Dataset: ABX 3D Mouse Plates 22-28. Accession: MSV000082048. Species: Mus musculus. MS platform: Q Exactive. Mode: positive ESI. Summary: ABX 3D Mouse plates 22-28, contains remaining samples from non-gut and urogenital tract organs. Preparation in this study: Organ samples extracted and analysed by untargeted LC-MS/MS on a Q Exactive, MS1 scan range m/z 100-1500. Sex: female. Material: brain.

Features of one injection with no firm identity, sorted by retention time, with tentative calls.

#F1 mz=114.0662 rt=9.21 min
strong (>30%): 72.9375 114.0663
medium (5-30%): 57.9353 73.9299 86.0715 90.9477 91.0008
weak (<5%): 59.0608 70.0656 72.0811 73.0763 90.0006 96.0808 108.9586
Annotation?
Composition C4H8N3O+; not identified further.

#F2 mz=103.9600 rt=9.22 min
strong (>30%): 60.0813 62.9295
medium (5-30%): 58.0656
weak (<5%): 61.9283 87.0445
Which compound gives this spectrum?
Reads as inorganic or metal-containing ion. A better scan would help confirm this.

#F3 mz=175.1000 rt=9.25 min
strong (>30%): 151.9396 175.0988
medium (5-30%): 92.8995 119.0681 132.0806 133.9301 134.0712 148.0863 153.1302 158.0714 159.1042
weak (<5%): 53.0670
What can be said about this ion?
Fragments with one fitting formula: 132.0806 C9H10N+.

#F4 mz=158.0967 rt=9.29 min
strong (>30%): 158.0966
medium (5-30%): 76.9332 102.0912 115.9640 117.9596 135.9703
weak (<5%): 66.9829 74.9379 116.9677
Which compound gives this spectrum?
Reads as inorganic or metal-containing ion.

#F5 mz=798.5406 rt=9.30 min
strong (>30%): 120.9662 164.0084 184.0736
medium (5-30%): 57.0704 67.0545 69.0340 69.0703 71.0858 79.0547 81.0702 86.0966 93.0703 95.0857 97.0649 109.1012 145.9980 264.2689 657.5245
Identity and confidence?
Composition C45H78NNaO7P+; not identified further. Likely class: Glycerophospholipids.
Peak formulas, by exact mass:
- 264.2689 C18H34N+
- 164.0084 C2H8NNaO4P+
- 145.9980 C2H6NNaO3P+
- 109.1012 C8H13+
- 97.0649 C6H9O+
- 95.0857 C7H11+
- 93.0703 C7H9+
- 86.0966 C5H12N+
- 81.0702 C6H9+
- 79.0547 C6H7+
- 71.0858 C5H11+
- 69.0703 C5H9+
- 69.0340 C4H5O+
- 67.0545 C5H7+
- 57.0704 C4H9+

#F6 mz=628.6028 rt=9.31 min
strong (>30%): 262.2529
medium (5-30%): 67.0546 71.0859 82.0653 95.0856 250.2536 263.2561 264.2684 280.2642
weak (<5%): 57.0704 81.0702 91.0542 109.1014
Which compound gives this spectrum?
Tentatively the lipid Cer 42:3;O2 (C42H79NO3, [M+H-H2O]+).
Peak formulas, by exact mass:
- 280.2642 C18H34NO+
- 264.2684 C18H34N+
- 262.2529 C18H32N+
- 250.2536 C17H32N+
- 95.0856 C7H11+
- 82.0653 C5H8N+
- 71.0859 C5H11+
- 67.0546 C5H7+

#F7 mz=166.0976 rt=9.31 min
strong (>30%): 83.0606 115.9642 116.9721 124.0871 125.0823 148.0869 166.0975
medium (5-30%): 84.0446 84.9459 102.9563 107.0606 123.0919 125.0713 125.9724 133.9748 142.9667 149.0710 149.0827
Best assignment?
Composition C8H12N3O+; not identified further. A better scan would help confirm this.

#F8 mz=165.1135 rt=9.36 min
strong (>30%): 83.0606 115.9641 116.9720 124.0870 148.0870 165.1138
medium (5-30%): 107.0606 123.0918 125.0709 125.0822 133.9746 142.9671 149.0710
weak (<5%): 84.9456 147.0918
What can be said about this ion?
Ion formula probably C8H13N4+.
Peak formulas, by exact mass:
- 165.1138 C8H13N4+ (precursor)
- 148.0870 C8H10N3+ (NH3 lost)
- 125.0822 C5H9N4+ (C3H4 lost)
- 124.0870 C6H10N3+ (C2H3N lost)
- 123.0918 C7H11N2+ (CH2N2 lost)
- 107.0606 C6H7N2+ (C2H6N2 lost)
- 83.0606 C4H7N2+ (C4H6N2 lost)

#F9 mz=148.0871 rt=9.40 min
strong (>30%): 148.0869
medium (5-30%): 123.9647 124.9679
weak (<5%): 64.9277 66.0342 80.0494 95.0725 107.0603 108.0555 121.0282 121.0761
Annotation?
C8H10N3+; most likely C8H9N3 as [M+H]+. No structure assigned.

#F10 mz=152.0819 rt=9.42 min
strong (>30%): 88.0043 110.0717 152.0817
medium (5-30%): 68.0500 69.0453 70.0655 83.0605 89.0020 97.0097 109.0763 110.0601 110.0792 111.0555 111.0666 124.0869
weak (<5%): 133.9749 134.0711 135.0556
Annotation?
Composition C7H10N3O+; not identified further.
Peak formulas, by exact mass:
- 152.0817 C7H10N3O+ (precursor)
- 135.0556 C7H7N2O+ (NH3 lost)
- 134.0711 C7H8N3+ (H2O lost)
- 124.0869 C6H10N3+ (CO lost)
- 111.0555 C5H7N2O+ (C2H3N lost)
- 110.0717 C5H8N3+ (C2H2O lost)
- 110.0601 C6H8NO+ (CH2N2 lost)
- 109.0763 C6H9N2+ (HNCO lost)
- 83.0605 C4H7N2+ (C3H3NO lost)
- 70.0655 C4H8N+ (C3H2N2O lost)
- 69.0453 C3H5N2+ (C4H5NO lost)
- 68.0500 C4H6N+ (C3H4N2O lost)

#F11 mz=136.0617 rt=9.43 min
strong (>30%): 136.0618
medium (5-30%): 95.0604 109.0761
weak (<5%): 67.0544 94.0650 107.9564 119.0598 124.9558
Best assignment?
Composition C5H6N5+; not identified further.

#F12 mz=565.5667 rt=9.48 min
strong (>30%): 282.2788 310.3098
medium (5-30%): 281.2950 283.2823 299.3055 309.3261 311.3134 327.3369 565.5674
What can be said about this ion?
Likely N-[2-(hexadecanoylamino)ethyl]octadecanamide, CCCCCCCCCCCCCCCCCC(=O)NCCNC(=O)CCCCCCCCCCCCCCC or a close isomer (C36H72N2O2, [M+H]+).
Peak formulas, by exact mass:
- 565.5674 C36H73N2O2+ (precursor)
- 327.3369 C20H43N2O+
- 310.3098 C20H40NO+
- 309.3261 C20H41N2+
- 299.3055 C18H39N2O+
- 282.2788 C18H36NO+
- 281.2950 C18H37N2+
Possible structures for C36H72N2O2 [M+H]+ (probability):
- N-[2-(hexadecanoylamino)ethyl]octadecanamide, CCCCCCCCCCCCCCCCCC(=O)NCCNC(=O)CCCCCCCCCCCCCCC 0.73
- not listed 0.27

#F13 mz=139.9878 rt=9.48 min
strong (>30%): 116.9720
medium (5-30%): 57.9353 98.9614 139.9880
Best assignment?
Reads as inorganic or metal-containing ion.

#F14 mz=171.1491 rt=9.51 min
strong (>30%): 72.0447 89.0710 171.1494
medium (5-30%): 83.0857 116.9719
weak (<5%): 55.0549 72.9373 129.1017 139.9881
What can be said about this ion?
[M+H]+ of C9H18N2O; best candidate, uncertain: 3-Cyclohexyl-1,1-dimethylurea, CN(C)C(=O)NC1CCCCC1.
Peak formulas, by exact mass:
- 171.1494 C9H19N2O+ (precursor)
- 89.0710 C3H9N2O+ (C6H10 lost)
- 83.0857 C6H11+ (C3H8N2O lost)
- 72.0447 C3H6NO+ (C6H13N lost)
Possible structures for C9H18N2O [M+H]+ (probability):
- 3-Cyclohexyl-1,1-dimethylurea, CN(C)C(=O)NC1CCCCC1 0.58
- not listed 0.42

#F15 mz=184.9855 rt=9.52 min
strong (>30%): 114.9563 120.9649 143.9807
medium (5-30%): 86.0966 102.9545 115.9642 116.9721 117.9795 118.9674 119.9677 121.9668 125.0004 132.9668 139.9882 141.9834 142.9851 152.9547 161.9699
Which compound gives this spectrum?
Reads as inorganic or metal-containing ion.

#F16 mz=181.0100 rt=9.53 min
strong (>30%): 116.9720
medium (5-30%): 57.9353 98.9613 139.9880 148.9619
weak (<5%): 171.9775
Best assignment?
Reads as inorganic or metal-containing ion.

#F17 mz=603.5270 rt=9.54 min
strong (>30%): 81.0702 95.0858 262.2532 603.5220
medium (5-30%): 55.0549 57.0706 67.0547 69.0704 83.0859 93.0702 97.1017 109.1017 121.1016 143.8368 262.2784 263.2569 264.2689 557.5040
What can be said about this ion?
Fragments with one fitting formula: 121.1016 C9H13+, 109.1017 C8H13+, 97.1017 C7H13+, 95.0858 C7H11+, 93.0702 C7H9+, 83.0859 C6H11+, 81.0702 C6H9+, 69.0704 C5H9+, 67.0547 C5H7+.

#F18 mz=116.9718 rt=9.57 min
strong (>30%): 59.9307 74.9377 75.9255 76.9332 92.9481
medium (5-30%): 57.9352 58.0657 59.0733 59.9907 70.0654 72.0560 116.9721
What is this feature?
Reads as inorganic or metal-containing ion.

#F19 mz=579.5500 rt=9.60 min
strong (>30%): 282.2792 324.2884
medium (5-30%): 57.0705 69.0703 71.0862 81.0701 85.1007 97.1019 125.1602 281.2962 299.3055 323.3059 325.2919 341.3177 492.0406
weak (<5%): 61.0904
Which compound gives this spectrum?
Fragments with one fitting formula: 85.1007 C6H13+, 81.0701 C6H9+, 71.0862 C5H11+, 69.0703 C5H9+, 57.0705 C4H9+.

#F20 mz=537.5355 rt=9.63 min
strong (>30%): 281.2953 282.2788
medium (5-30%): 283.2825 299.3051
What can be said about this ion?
Tentatively N-[2-(hexadecanoylamino)ethyl]hexadecanamide, CCCCCCCCCCCCCCCC(=O)NCCNC(=O)CCCCCCCCCCCCCCC or a related isomer (C34H68N2O2, [M+H]+). Likely class: Fatty Acyls.
Peak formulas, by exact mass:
- 299.3051 C18H39N2O+
- 282.2788 C18H36NO+
- 281.2953 C18H37N2+
Possible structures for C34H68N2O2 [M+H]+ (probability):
- N-[2-(hexadecanoylamino)ethyl]hexadecanamide, CCCCCCCCCCCCCCCC(=O)NCCNC(=O)CCCCCCCCCCCCCCC 0.68
- not listed 0.32

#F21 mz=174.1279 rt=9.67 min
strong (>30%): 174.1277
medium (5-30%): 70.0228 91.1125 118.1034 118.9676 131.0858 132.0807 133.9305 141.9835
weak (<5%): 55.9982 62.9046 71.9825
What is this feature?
C12H16N+; most likely C12H15N as [M+H]+. No structure assigned.

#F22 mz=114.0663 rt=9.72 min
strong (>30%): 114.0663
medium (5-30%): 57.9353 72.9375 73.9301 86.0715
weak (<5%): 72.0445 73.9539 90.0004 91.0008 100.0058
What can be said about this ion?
Ion formula probably C4H8N3O+.

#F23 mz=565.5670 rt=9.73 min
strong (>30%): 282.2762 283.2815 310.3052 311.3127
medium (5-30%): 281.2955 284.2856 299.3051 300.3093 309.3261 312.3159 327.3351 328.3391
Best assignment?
Composition C36H73N2O2+; not identified further. Some main peaks are unassigned, so the spectrum may be mixed.

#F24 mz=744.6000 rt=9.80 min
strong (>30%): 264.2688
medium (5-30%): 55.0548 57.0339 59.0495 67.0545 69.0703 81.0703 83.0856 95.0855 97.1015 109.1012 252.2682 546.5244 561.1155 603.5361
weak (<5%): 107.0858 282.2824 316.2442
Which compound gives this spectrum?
C42H82NO9+; most likely C42H81NO9 as [M+H]+. No structure assigned. Likely class: Sphingolipids. A better scan would help confirm this.
Peak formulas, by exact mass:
- 603.5361 C39H71O4+
- 546.5244 C36H68NO2+
- 264.2688 C18H34N+
- 252.2682 C17H34N+
- 109.1012 C8H13+
- 107.0858 C8H11+
- 97.1015 C7H13+
- 95.0855 C7H11+
- 83.0856 C6H11+
- 81.0703 C6H9+
- 69.0703 C5H9+
- 67.0545 C5H7+
- 59.0495 C3H7O+
- 57.0339 C3H5O+
- 55.0548 C4H7+

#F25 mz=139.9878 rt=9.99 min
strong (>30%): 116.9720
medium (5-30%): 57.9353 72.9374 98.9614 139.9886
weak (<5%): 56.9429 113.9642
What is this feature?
Reads as inorganic or metal-containing ion.
